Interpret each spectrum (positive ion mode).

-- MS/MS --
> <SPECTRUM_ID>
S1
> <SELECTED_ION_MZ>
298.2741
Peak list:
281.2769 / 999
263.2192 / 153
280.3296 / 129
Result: Ion formula probably C18H36NO2+. This scan alone may not settle the call. Much of the strong signal is not assigned to this ion. Elutes at 13.7 min.

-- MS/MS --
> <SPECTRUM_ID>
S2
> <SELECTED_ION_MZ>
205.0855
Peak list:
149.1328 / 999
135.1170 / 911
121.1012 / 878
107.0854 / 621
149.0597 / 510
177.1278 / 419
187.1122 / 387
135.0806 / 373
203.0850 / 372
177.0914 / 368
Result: Ion formula probably C12H13O3+. Elutes at 13.7 min.

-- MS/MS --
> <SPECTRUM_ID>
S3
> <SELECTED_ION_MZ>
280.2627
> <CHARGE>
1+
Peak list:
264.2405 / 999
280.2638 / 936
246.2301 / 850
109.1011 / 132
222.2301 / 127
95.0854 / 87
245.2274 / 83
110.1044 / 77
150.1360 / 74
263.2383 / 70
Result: Composition C18H34NO+; not identified further. This scan alone may not settle the call. Much of the strong signal is not assigned to this ion. Elutes at 13.8 min.

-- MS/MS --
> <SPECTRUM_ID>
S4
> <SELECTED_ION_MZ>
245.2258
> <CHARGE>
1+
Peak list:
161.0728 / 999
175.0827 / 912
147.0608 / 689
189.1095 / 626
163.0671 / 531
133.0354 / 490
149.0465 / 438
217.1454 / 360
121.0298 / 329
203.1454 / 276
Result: Composition C18H29+; not identified further. This scan alone may not settle the call. Much of the strong signal is not assigned to this ion. Elutes at 13.8 min.

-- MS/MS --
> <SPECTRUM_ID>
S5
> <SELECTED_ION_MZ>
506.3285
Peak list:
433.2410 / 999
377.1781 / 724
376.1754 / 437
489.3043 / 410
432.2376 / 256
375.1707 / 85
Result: Ion formula probably C29H47NO4P+. The selected precursor is its M+2 isotope peak. Elutes at 13.8 min.

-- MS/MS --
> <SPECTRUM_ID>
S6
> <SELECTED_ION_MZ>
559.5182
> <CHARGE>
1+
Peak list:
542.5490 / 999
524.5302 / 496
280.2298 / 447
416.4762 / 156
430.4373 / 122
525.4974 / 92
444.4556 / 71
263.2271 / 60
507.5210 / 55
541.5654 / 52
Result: Ion formula probably C36H67N2O2+. This scan alone may not settle the call. Much of the strong signal is not assigned to this ion. Elutes at 13.9 min.

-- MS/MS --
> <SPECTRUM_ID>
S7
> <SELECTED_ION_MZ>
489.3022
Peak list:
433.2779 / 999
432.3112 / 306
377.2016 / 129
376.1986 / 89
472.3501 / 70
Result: Ion formula probably C29H44O4P+. The selected precursor is its M+2 isotope peak. Elutes at 14.0 min.

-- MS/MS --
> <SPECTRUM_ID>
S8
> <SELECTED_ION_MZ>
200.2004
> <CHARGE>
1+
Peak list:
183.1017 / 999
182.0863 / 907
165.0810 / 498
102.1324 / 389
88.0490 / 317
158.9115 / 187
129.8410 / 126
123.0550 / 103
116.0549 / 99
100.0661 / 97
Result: Ion formula probably C12H26NO+. Much of the strong signal is not assigned to this ion. Elutes at 14.0 min.

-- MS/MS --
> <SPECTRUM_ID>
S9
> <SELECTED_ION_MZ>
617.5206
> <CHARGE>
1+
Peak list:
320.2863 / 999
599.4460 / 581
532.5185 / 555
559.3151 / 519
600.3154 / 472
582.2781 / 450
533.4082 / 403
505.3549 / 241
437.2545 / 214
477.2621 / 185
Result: Ion formula probably C36H70N2NaO4+. This ion alone may not settle the call. Much of the strong signal is not assigned to this ion. Elutes at 14.1 min.

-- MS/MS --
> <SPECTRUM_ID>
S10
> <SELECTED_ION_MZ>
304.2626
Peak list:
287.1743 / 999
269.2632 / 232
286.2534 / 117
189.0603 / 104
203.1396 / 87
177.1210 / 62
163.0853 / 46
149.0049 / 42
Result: Ion formula probably C20H34NO+. Much of the strong signal is not assigned to this ion. Elutes at 14.2 min.

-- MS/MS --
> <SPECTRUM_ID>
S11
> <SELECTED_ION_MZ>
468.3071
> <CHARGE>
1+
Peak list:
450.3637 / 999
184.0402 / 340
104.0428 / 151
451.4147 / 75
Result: Ion formula probably C22H47NO7P+. This scan alone may not settle the call. Much of the strong signal is not assigned to this ion. Elutes at 14.2 min.

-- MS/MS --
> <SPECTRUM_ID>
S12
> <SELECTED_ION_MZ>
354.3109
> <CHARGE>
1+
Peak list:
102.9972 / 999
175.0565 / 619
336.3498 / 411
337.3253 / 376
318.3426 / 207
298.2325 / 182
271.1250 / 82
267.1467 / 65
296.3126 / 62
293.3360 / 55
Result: Reads as siloxane background ion. This scan alone may not settle the call. Elutes at 14.3 min.

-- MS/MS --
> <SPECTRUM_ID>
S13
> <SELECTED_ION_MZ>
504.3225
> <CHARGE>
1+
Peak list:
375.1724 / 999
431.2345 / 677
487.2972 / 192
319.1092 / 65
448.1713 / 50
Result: Ion formula probably C29H47NO4P+. Elutes at 14.3 min.
Peaks:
  487.2972 = C29H44O4P+ (loss of NH3)
  431.2345 = C25H36O4P+ (loss of C4H11N)
  375.1724 = C21H28O4P+
  319.1092 = C17H20O4P+
Candidates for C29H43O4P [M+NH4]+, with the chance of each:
  CC(C)(C)c1cc2c(c(C(C)(C)C)c1)OP(=O)(O)Oc1c(cc(C(C)(C)C)cc1C(C)(C)C)C2: 0.47
  something else: 0.53

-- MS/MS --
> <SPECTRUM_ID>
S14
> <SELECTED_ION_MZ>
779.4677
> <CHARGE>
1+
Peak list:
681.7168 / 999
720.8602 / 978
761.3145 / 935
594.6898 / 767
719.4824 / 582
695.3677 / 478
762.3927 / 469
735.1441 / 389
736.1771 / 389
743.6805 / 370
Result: Ion formula probably C44H68NaO10+. Much of the strong signal is not assigned to this ion. Elutes at 14.4 min.

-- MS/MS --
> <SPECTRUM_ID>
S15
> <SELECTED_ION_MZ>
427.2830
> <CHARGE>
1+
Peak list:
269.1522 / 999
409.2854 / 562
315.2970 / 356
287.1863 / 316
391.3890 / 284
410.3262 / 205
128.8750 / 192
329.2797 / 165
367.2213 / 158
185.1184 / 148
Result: Ion formula probably C27H39O4+. This scan alone may not settle the call. Elutes at 14.4 min.

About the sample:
Species: Homo sapiens
Mass spectrometer: LTQ Orbitrap Velos
Preparation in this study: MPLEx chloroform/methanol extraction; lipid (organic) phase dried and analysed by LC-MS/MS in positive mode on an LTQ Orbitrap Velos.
Time: 12 hours
Treatment: mock infection
Method: lipidomics, positive mode
Material: Calu-3 2B4 cells
Title: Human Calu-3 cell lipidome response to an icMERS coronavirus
